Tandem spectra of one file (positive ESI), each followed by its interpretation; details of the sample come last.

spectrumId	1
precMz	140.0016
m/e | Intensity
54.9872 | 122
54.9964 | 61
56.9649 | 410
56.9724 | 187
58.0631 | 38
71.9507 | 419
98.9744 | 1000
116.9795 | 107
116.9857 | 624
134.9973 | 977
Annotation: Reads as inorganic or metal-containing ion. (p = 0.80). Elutes at 8 s.

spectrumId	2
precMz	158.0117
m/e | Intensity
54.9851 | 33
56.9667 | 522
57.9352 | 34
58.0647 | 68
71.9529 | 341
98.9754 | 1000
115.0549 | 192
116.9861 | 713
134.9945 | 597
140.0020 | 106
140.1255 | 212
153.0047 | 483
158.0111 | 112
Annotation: Likely calcium adduct ion: CaC4H8NO3+. (p = 0.91). Elutes at 9 s.

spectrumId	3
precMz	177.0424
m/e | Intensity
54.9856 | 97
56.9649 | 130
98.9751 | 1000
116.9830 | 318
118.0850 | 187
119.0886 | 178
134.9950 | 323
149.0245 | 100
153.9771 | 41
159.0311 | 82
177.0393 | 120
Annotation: Likely calcium adduct ion: CaC5H13O4+. (p = 0.96). Elutes at 9 s.

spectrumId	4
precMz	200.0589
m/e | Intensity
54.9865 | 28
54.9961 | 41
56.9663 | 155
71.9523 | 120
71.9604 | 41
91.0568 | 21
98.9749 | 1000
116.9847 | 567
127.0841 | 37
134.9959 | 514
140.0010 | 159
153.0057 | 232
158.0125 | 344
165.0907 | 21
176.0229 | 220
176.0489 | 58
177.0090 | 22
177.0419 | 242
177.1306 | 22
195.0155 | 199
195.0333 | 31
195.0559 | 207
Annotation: Likely calcium adduct ion: CaC7H14NO3+. (p = 0.80). Elutes at 10 s.

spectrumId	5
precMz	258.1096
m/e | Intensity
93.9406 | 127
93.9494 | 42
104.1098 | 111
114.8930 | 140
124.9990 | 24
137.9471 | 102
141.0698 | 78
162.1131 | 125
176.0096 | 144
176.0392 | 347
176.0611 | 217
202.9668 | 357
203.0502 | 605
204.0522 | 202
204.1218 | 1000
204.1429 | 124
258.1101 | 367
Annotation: Ion formula probably C8H21NO6P+. The call may need more than this one scan. Much of the strong signal is not assigned to this ion. Elutes at 22 s.

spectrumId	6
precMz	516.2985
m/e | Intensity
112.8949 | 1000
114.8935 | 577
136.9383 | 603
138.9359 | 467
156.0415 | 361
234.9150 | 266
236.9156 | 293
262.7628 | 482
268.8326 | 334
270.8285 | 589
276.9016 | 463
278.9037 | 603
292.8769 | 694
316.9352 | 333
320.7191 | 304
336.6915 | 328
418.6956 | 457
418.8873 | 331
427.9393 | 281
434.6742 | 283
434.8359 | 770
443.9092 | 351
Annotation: The ion is C26H46NO7S+. This ion alone may not settle the call. Much of the strong signal is not assigned to this ion. Elutes at 22 s.

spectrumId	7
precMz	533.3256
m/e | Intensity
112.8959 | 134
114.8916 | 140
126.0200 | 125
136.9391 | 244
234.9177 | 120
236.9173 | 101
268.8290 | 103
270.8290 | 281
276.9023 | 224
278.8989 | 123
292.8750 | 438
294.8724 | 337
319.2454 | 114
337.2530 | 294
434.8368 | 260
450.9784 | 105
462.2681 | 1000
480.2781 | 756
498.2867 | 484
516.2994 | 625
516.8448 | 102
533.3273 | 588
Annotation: C26H49N2O7S+; most likely C26H45NO7S as [M+NH4]+. No structure assigned. (p = 0.80). Elutes at 23 s.
Possible structures for C26H45NO7S [M+NH4]+ (probability): CC(CCC(=O)NCCS(=O)(=O)O)C1CCC2C3CC(O)C4CC(O)CCC4(C)C3CC(O)C12C: 0.04; taurohyocholic acid, CC(CCC(=O)NCCS(=O)(=O)O)C1CCC2C3C(O)C(O)C4CC(O)CCC4(C)C3CCC12C: 0.03; CC(CCC(=O)NCCS(=O)(=O)O)C1CCC2C3(O)CCC4CC(O)CCC4(C)C3CC(O)C12C: 0.03; other: 0.90
Peak formulas, by exact mass: 533.3273: precursor; 516.2994: C26H46NO7S+ loss of NH3; 498.2867: C26H44NO6S+ loss of H2O + NH3; 480.2781: C26H42NO5S+ loss of 2 H2O + NH3; 462.2681: C26H40NO4S+ loss of H9NO3; 319.2454: C21H35S+

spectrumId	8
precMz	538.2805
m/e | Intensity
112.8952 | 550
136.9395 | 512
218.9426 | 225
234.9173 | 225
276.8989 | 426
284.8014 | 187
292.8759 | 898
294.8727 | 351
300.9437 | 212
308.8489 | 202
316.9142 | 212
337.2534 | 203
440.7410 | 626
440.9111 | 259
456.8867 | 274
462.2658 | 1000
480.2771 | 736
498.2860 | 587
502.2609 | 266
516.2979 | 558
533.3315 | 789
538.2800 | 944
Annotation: Likely Taurocholic acid, CC(CCC(=O)NCCS(=O)(=O)O)C1CCC2C3C(O)CC4CC(O)CCC4(C)C3CC(O)C12C or a close isomer (C26H45NO7S, [M+Na]+). Much of the strong signal is not assigned to this ion. Elutes at 23 s.

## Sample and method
Species: Mus musculus
Preparation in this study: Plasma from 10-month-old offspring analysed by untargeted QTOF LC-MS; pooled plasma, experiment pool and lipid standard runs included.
Treatment: maternal Mediterranean high-fat diet, no BPA
Material: plasma
Time: 10 months
Dataset: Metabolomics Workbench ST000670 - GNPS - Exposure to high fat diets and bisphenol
